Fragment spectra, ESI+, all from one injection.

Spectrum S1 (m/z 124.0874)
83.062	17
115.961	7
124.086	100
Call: Ion formula C6H10N3+; adduct and structure open. This scan alone may not settle the call. Retention 7.3 min.

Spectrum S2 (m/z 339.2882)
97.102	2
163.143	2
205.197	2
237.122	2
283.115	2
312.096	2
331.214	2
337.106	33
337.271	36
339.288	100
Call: Tentative composition C21H39O3+. This scan alone may not settle the call. Retention 7.4 min.

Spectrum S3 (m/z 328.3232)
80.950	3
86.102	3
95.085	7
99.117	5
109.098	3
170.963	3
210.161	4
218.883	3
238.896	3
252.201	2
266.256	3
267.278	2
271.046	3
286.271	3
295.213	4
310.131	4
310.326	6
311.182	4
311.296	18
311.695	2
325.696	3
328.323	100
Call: Main product ions: 311.296 C20H39O2+, 286.271 C17H36NO2+, 99.117 C7H15+, 95.085 C7H11+. Tentative composition C20H42NO2+. Retention 7.3 min.

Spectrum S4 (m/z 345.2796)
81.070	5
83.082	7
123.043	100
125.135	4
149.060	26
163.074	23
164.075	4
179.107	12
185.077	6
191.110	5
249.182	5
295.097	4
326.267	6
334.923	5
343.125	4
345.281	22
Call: Fragment formulas: 163.074 C10H11O2+, 149.060 C9H9O2+, 123.043 C7H7O2+. Tentative composition C23H37O2+. Retention 7.3 min.
Chance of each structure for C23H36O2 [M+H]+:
  5-[(9E,12E)-heptadeca-9,12-dienyl]benzene-1,3-diol, CCCCC=CCC=CCCCCCCCCc1cc(O)cc(O)c1, p=8%
  4-[(10Z,13Z)-heptadeca-10,13-dienyl]benzene-1,2-diol, CCCC=CCC=CCCCCCCCCCc1ccc(O)c(O)c1, p=5%
  5-heptadeca-7,12-dienylbenzene-1,3-diol, CCCCC=CCCCC=CCCCCCCc1cc(O)cc(O)c1, p=5%
  5-((8Z,11Z)-heptadeca-8,11-dien-1-yl)resorcinol, CCCCCC=CCC=CCCCCCCCc1cc(O)cc(O)c1, p=4%
  4-[(11E,14E)-heptadeca-11,14-dienyl]benzene-1,2-diol, CCC=CCC=CCCCCCCCCCCc1ccc(O)c(O)c1, p=4%
  something else, p=74%

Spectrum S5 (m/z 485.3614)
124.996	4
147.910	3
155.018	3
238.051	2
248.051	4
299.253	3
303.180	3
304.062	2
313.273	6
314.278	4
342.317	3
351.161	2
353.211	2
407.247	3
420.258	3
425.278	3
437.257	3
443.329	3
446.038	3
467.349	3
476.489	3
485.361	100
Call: Tentative composition C31H49O4+. This scan alone may not settle the call. Retention 7.3 min.

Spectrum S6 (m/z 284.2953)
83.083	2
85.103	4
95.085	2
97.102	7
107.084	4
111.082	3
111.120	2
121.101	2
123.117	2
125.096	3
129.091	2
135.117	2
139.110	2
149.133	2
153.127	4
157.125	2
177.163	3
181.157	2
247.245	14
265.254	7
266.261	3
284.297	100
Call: Main product ions: 153.127 C10H17O+, 135.117 C10H15+, 125.096 C8H13O+, 107.084 C8H11+, 97.102 C7H13+, 95.085 C7H11+. Tentative composition C18H38NO+. Retention 7.6 min.

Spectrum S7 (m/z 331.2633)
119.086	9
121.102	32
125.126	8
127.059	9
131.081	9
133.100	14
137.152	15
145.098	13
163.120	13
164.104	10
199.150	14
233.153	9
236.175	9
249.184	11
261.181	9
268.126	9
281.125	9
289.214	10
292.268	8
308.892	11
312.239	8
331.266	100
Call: Assigned ions: 133.100 C10H13+, 121.102 C9H13+. Tentative composition C22H35O2+. Retention 7.2 min.

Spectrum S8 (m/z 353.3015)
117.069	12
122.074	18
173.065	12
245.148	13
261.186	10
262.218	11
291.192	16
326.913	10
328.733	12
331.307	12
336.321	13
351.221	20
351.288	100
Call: Tentative composition C22H41O3+. This scan alone may not settle the call. Retention 7.6 min.

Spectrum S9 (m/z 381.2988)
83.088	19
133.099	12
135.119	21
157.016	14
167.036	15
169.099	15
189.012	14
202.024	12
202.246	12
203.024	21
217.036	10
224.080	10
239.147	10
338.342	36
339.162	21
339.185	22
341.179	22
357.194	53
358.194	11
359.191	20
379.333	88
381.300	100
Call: Tentative composition C23H41O4+. This scan alone may not settle the call. Some main peaks are unassigned, so the spectrum may be mixed. Retention 7.6 min.

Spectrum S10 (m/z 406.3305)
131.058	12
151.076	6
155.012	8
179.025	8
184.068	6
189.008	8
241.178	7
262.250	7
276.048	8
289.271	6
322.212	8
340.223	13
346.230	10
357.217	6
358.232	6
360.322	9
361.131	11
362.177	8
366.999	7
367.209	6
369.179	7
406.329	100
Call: Tentative composition C25H44NO3+. This scan alone may not settle the call. Retention 7.6 min.

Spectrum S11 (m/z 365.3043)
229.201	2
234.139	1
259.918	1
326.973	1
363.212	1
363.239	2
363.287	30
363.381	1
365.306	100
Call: Tentative composition C23H41O3+. This scan alone may not settle the call. Retention 7.5 min.

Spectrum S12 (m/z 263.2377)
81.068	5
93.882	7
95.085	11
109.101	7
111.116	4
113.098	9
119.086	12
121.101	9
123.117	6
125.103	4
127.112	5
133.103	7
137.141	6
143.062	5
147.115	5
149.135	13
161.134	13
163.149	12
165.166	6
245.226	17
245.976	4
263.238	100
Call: Fragments: 245.226 C18H29+, 163.149 C12H19+, 161.134 C12H17+. Ion formula C18H31O+; adduct and structure open. Retention 7.2 min.

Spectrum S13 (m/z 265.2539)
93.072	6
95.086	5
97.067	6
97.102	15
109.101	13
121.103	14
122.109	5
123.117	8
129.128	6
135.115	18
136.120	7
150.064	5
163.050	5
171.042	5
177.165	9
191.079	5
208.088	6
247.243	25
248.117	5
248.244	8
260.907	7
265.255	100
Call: Fragment formulas: 247.243 C18H31+, 135.115 C10H15+, 97.102 C7H13+. Ion formula C18H33O+; adduct and structure open. Retention 7.6 min.

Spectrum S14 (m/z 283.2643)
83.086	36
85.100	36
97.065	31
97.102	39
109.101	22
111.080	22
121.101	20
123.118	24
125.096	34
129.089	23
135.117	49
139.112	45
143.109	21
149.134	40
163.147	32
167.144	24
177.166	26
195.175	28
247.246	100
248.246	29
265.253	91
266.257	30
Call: Main product ions: 265.253 C18H33O+, 139.112 C9H15O+, 135.117 C10H15+. Ion formula C18H35O2+; adduct and structure open. Retention 7.6 min.

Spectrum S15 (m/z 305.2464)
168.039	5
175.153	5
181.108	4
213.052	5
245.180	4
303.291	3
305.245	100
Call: Tentative composition C20H33O2+. This scan alone may not settle the call. Retention 7.6 min.

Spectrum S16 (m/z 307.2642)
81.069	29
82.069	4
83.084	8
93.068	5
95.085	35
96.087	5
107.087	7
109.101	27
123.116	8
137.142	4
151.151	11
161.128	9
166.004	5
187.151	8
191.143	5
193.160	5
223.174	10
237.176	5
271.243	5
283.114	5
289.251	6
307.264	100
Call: Fragment formulas: 289.251 C20H33O+, 191.143 C13H19O+, 123.116 C9H15+, 109.101 C8H13+, 95.085 C7H11+, 81.069 C6H9+. Likely formula C20H34O2 ([M+H]+, ion C20H35O2+). Retention 7.3 min.

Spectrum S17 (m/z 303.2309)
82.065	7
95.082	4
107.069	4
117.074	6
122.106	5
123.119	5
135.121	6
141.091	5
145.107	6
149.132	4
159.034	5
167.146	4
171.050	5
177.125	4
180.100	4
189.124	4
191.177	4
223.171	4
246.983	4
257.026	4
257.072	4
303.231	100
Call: Tentative composition C20H31O2+. This scan alone may not settle the call. Retention 7.1 min.

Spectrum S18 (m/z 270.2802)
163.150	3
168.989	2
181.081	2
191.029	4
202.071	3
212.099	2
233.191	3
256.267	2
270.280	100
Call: Tentative composition C17H36NO+. This scan alone may not settle the call. Retention 7.5 min.

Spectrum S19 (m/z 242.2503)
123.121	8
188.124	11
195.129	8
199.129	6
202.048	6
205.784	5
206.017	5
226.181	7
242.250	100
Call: Tentative composition C15H32NO+. This scan alone may not settle the call. Retention 7.4 min.

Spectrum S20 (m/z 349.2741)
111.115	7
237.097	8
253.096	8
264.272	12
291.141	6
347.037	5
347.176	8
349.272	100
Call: Tentative composition C22H37O3+. This scan alone may not settle the call. Retention 7.6 min.

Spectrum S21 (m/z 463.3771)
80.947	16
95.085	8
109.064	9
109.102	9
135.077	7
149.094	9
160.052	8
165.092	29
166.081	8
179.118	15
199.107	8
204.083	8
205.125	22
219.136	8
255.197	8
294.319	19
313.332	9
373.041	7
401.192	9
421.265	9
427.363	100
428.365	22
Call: Fragments: 165.092 C10H13O2+, 109.064 C7H9O+. Tentative composition C29H51O4+. Retention 7.3 min.

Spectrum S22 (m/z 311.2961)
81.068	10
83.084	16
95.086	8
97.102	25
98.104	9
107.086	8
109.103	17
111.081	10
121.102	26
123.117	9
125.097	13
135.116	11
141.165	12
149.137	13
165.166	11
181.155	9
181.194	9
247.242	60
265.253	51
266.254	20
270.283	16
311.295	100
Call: Likely the lipid FA 18:1 ethyl ester (C20H38O2, [M+H]+). This scan alone may not settle the call. Retention 7.5 min.

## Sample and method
Organism or sample type: Homo sapiens
Instrument: impact
Study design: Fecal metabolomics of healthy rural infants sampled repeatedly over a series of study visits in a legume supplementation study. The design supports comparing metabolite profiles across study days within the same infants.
Sample metadata: clinical group: healthy; extract: ethanol-water (9:1); method: C18 reverse phase, ESI positive, Maxis Impact HD; material: feces; time: day 24
Data set: Malawi Legume Study
Accession: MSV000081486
